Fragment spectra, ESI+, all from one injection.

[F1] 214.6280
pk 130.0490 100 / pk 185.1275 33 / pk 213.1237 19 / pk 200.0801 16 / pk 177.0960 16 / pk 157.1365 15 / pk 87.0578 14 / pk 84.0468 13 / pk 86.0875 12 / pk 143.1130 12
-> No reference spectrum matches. Formula: undetermined. RT 1.4 min.

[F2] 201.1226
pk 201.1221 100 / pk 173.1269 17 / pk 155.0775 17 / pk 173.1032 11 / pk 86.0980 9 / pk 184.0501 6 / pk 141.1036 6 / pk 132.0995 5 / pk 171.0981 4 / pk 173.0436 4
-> Composition C9H17N2O3+; not identified further. This scan alone may not settle the call. RT 1.4 min.

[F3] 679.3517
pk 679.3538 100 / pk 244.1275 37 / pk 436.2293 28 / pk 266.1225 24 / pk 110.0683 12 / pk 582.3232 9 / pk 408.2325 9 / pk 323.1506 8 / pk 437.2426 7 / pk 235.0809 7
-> Best ion formula, uncertain: C29H47N10O9+. Confidence 0.58. RT 1.4 min.
Peak assignments: 582.3232 C26H44N7O8+ loss of C3H3N3O; 679.3538 C29H47N10O9+ (precursor)
Candidates for C29H46N10O9 [M+H]+, with the chance of each: CC(C)CC(NC(=O)CNC(=O)C(CCC(N)=O)NC(=O)C(N)Cc1cnc[nH]1)C(=O)N1CCCC1C(=O)NC(CCC(N)=O)C(=O)O: 0.38; none of these: 0.62

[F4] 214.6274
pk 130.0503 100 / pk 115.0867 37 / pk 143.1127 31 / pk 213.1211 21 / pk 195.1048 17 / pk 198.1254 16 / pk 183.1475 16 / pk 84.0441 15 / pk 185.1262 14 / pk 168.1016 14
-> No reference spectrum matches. Formula: undetermined. RT 1.4 min.

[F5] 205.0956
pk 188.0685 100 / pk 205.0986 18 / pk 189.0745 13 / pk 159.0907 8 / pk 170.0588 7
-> [M+H]+ of C11H12N2O2, probably Tryptophan, NC(Cc1c[nH]c2ccccc12)C(=O)O. Likely class: Indoles and derivatives. Confidence 0.76. RT 1.5 min.
Peak assignments: 159.0907 C10H11N2+ tryptophan immonium; 170.0588 C11H8NO+ loss of H2O + NH3; 188.0685 C11H10NO2+ loss of NH3; 205.0986 C11H13N2O2+ (precursor)
Candidates for C11H12N2O2 [M+H]+, with the chance of each: Tryptophan, NC(Cc1c[nH]c2ccccc12)C(=O)O: 0.76; none of these: 0.24

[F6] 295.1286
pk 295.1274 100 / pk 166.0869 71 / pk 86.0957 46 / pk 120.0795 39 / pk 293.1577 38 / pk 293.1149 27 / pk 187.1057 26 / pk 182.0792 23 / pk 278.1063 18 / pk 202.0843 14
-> [M+H]+ of C14H18N2O5; best candidate, uncertain: Glutamylphenylalanine, NC(CCC(=O)NC(Cc1ccccc1)C(=O)O)C(=O)O. Likely class: Carboxylic acids and derivatives. Confidence 0.58. RT 1.5 min.
Peak assignments: 86.0957 C5H12N+; 120.0795 C8H10N+; 166.0869 C9H12NO2+; 182.0792 C9H12NO3+; 187.1057 C8H15N2O3+; 202.0843 C12H12NO2+ loss of C2H7NO3; 295.1274 C14H19N2O5+ (precursor)
Candidates for C14H18N2O5 [M+H]+, with the chance of each: Glutamylphenylalanine, NC(CCC(=O)NC(Cc1ccccc1)C(=O)O)C(=O)O: 0.58; none of these: 0.42

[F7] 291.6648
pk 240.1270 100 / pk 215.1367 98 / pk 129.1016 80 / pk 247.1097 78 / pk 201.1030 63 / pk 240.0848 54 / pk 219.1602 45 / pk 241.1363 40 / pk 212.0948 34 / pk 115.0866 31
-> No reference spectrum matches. Formula: undetermined. RT 1.5 min.

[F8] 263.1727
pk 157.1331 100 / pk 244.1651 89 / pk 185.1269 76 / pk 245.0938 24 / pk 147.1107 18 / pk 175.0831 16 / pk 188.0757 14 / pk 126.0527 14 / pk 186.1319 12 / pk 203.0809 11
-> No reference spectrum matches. Formula: undetermined. Precursor loses C6H6 to 185.1269. By mass alone: 147.1107 C6H15N2O2+. RT 1.5 min.

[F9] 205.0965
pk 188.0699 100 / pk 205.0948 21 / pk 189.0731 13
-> [M+H]+ of C11H12N2O2; best candidate, uncertain: Tryptophan, NC(Cc1c[nH]c2ccccc12)C(=O)O. Likely class: Indoles and derivatives. This scan alone may not settle the call. Confidence 0.70. RT 1.5 min.
Peak assignments: 188.0699 C11H10NO2+ loss of NH3; 205.0948 C11H13N2O2+ (precursor)
Candidates for C11H12N2O2 [M+H]+, with the chance of each: Tryptophan, NC(Cc1c[nH]c2ccccc12)C(=O)O: 0.70; 2-(1H-indol-3-ylmethylamino)acetic acid, O=C(O)CNCc1c[nH]c2ccccc12: 0.04; none of these: 0.26

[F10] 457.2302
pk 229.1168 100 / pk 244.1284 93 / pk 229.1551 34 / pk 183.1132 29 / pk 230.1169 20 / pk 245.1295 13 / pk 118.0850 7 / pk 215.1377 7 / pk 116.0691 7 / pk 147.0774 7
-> Best ion formula, uncertain: C20H33N4O8+. Another ion of the same compound would help confirm this. Confidence 0.58. RT 1.5 min.
Peak assignments: 118.0850 C5H12NO2+; 147.0774 C5H11N2O3+; 183.1132 C9H15N2O2+; 215.1377 C10H19N2O3+; 229.1168 C10H17N2O4+; 229.1551 C11H21N2O3+; 230.1169 C14H16NO2+; 244.1284 C10H18N3O4+

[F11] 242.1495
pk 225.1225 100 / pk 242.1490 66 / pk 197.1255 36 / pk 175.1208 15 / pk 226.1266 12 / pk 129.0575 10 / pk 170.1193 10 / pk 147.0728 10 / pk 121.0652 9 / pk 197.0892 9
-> Best ion formula, uncertain: C11H20N3O3+. This scan alone may not settle the call. Confidence 0.83. RT 1.5 min.
Peak assignments: 121.0652 C8H9O+; 170.1193 C9H16NO2+ loss of C2H4N2O; 225.1225 C11H17N2O3+ loss of NH3; 242.1490 C11H20N3O3+ (precursor)

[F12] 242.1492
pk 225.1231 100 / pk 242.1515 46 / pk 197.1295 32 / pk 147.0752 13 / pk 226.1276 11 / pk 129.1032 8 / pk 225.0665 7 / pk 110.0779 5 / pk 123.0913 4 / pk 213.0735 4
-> [M+H]+ of C11H19N3O3; a weak lead is CC(C)CC1NC(=O)C(CCC(N)=O)NC1=O or something close to it. Likely class: Carboxylic acids and derivatives. Confidence 0.68. RT 1.5 min.
Peak assignments: 123.0913 C7H11N2+; 129.1032 C6H13N2O+; 147.0752 C5H11N2O3+ loss of C6H9N; 197.1295 C10H17N2O2+ loss of CH3NO; 225.1231 C11H17N2O3+ loss of NH3; 242.1515 C11H20N3O3+ (precursor)
Candidates for C11H19N3O3 [M+H]+, with the chance of each: CC(C)CC1NC(=O)C(CCC(N)=O)NC1=O: 0.68; none of these: 0.32

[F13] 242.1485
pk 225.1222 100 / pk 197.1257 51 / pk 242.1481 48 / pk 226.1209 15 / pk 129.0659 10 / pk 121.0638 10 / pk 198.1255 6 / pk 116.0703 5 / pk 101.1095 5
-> [M+H]+ of C11H19N3O3; a weak lead is CC(C)CC1NC(=O)C(CCC(N)=O)NC1=O or something close to it. Likely class: Carboxylic acids and derivatives. Confidence 0.69. RT 1.6 min.
Peak assignments: 116.0703 C5H10NO2+; 121.0638 C8H9O+; 129.0659 C5H9N2O2+; 225.1222 C11H17N2O3+ loss of NH3; 226.1209 C10H16N3O3+ loss of CH4; 242.1481 C11H20N3O3+ (precursor)
Candidates for C11H19N3O3 [M+H]+, with the chance of each: CC(C)CC1NC(=O)C(CCC(N)=O)NC1=O: 0.69; none of these: 0.31

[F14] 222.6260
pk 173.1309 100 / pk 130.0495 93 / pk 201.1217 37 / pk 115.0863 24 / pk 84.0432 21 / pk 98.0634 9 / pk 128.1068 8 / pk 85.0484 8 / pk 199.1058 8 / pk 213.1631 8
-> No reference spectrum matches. Formula: undetermined. RT 1.6 min.

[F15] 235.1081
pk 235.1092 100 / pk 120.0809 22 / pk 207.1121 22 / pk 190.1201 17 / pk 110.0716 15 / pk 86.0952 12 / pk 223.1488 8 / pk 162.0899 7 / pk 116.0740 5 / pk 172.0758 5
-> Best ion formula, uncertain: C12H15N2O3+. RT 1.6 min.

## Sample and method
Organism or sample type: Staphylococcus epidermidis
Acquired on: maXis
Preparation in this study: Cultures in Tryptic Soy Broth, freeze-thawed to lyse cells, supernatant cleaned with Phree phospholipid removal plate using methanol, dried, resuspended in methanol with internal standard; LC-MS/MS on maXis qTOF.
Run details: material: bacterial culture supernatant extract; medium: Tryptic Soy Broth; extract: methanol; setting: healthy human skin isolate
Title: Staphylococcus healthy skin isolates
